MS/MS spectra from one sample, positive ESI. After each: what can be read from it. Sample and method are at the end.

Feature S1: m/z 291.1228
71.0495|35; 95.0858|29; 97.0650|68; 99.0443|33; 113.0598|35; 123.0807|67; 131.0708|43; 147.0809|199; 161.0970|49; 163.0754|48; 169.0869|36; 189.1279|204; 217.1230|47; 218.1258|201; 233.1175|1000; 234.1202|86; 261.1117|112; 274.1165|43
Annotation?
Likely formula C16H18O5 ([M+H]+, ion C16H19O5+). A better scan would help confirm this. Eluted at 4.7 min.
Assigned peaks: 233.1175 C14H17O3+ (C2H2O2 lost); 217.1230 C14H17O2+ (C2H2O3 lost); 189.1279 C13H17O+ (C3H2O4 lost); 163.0754 C10H11O2+ (C6H8O3 lost); 161.0970 C11H13O+ (C5H6O4 lost); 147.0809 C10H11O+ (C6H8O4 lost); 131.0708 C6H11O3+ (C10H8O2 lost); 97.0650 C6H9O+ (C10H10O4 lost)

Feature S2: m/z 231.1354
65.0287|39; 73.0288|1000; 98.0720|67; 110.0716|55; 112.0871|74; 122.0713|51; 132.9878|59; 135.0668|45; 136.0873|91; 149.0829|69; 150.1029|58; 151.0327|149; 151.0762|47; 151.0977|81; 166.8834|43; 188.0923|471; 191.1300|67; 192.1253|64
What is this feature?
Ion formula C11H15N6+; adduct and structure open. Another ion of the same compound would help confirm this. Some main peaks are unassigned, so the spectrum may be mixed. Eluted at 10.1 min.

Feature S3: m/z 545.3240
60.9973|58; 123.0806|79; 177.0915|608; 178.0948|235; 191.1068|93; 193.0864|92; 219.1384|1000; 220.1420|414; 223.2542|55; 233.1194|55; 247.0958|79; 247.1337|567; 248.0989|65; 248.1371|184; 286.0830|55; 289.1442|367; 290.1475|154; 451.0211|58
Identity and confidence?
Formula: undetermined. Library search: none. Eluted at 6.8 min.

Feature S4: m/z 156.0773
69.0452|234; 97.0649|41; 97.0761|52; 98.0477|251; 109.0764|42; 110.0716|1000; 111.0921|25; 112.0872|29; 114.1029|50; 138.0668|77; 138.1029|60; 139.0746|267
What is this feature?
[M+H]+ of C6H9N3O2, probably histidine, NC(Cc1c[nH]cn1)C(=O)O. Eluted at 10.5 min.
Assigned peaks: 139.0746 C6H9N3O+•; 138.0668 C6H8N3O+ (H2O lost); 110.0716 C5H8N3+ histidine immonium; 97.0761 C5H9N2+ (CHNO2 lost); 69.0452 C3H5N2+ (C3H5NO2 lost)
Candidates for C6H9N3O2 [M+H]+, with the chance of each: histidine, NC(Cc1c[nH]cn1)C(=O)O: 78%; something else: 22%

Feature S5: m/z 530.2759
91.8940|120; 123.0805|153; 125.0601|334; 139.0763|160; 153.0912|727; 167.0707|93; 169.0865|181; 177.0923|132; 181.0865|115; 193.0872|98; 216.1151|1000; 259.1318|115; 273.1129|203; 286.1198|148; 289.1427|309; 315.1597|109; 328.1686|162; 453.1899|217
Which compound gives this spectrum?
Low-mass fragments fit 139.0763 C8H11O2+, 125.0601 C7H9O2+. Formula: undetermined. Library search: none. Eluted at 6.0 min.

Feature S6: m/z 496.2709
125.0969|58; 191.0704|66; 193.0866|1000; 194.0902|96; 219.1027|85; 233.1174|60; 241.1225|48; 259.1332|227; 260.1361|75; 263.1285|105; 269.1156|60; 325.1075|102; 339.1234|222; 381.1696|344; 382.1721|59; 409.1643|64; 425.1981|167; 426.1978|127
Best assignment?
Tentative composition C29H38NO6+. Eluted at 5.8 min.
Assigned peaks: 425.1981 C25H29O6+ (C4H9N lost); 409.1643 C24H25O6+ (C5H13N lost); 381.1696 C23H25O5+ (C6H13NO lost); 339.1234 C20H19O5+ (C9H19NO lost); 325.1075 C19H17O5+ (C10H21NO lost); 263.1285 C15H19O4+; 259.1332 C16H19O3+; 241.1225 C16H17O2+; 233.1174 C14H17O3+; 219.1027 C13H15O3+; 193.0866 C11H13O3+; 191.0704 C11H11O3+; 125.0969 C8H13O+

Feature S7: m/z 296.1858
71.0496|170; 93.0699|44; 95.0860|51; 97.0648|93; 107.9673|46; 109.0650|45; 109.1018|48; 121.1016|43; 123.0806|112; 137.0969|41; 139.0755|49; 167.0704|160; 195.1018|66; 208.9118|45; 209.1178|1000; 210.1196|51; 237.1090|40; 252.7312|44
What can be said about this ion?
Likely formula C16H22O4 ([M+NH4]+, ion C16H26NO4+). Eluted at 4.9 min.
Assigned peaks: 209.1178 C12H17O3+ (C4H9NO lost); 195.1018 C11H15O3+ (C5H11NO lost); 167.0704 C9H11O3+ (C7H15NO lost); 139.0755 C8H11O2+ (C8H15NO2 lost); 137.0969 C9H13O+ (C7H13NO3 lost); 121.1016 C9H13+ (C7H13NO4 lost); 109.1018 C8H13+ (C8H13NO4 lost); 109.0650 C7H9O+ (C9H17NO3 lost); 97.0648 C6H9O+ (C10H17NO3 lost); 95.0860 C7H11+; 93.0699 C7H9+; 71.0496 C4H7O+

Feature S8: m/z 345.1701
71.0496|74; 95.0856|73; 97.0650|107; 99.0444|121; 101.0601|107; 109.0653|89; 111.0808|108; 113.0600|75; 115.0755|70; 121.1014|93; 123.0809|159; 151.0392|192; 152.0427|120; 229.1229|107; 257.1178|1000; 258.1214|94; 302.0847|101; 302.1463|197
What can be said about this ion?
Likely formula C20H24O5 ([M+H]+, ion C20H25O5+). Eluted at 4.7 min.
Assigned peaks: 257.1178 C16H17O3+ (C4H8O2 lost); 229.1229 C15H17O2+ (C5H8O3 lost); 151.0392 C8H7O3+ (C12H18O2 lost); 121.1014 C9H13+; 115.0755 C6H11O2+; 113.0600 C6H9O2+; 111.0808 C7H11O+; 109.0653 C7H9O+; 101.0601 C5H9O2+; 99.0444 C5H7O2+; 97.0650 C6H9O+; 95.0856 C7H11+; 71.0496 C4H7O+

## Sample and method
Species: Homo sapiens
MS platform: Q Exactive
Material: tooth crown (enamel and dentin)
Method: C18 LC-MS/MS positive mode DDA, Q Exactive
Treatment: peroxymonosulfate bleaching
Study: phase 3 300 human teeth samples
